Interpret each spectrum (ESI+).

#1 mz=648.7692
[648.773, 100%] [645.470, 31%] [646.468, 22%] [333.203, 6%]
Reads as inorganic or metal-containing ion. This scan alone may not settle the call. (p = 0.67). Retention 597 s.

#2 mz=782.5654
[184.072, 100%] [146.981, 30%] [780.553, 15%] [782.564, 13%][precursor] [721.478, 10%] [723.492, 10%][C41H72O8P+] [597.485, 10%] [599.500, 8%] [575.501, 5%][C37H67O4+] [577.518, 5%][C37H69O4+] [598.488, 5%] [86.097, 5%] [185.075, 4%] [722.483, 4%]
Ion formula probably C44H81NO8P+. (p = 0.70). Retention 598 s.

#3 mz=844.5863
[844.587, 100%][precursor] [184.073, 16%] [146.982, 9%] [780.553, 6%][C44H79NO8P+] [86.097, 4%][C5H12N+] [842.577, 3%] [841.592, 3%] [665.513, 3%] [783.516, 3%][C46H74NO7P+•] [656.559, 3%][C42H74NO4+] [787.487, 3%] [785.557, 2%] [789.519, 2%] [786.550, 2%] [819.530, 2%] [655.559, 2%] [776.532, 2%][C45H77O8P+•] [117.094, 2%]
Ion formula probably C49H83NO8P+. (p = 0.56). Retention 599 s.

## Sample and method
Organism: Mus musculus
Acquired on: impact
Preparation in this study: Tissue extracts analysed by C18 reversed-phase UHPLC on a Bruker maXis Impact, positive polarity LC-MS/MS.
Method: C18 RP-UHPLC positive maXis Impact
Treatment: Candida colonization
Material: uterus
Tags: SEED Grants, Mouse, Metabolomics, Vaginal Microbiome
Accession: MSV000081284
